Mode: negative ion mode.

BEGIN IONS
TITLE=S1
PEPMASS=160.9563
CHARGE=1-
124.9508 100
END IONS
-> Ion formula probably C6H3Cl2O-. Possibly formed in the source. Much of the strong signal is not assigned to this ion. Elutes at 52.6 min. CE 35.

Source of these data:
Listed for the study as a whole: Jatropha curcas, blank sample
Instrument: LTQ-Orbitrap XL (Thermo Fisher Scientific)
Sample metadata: dev stage: stage 2; isolate: KDRI2022_SE15_JC0002; organism: Jatropha curcas; tissue: fruit
Project: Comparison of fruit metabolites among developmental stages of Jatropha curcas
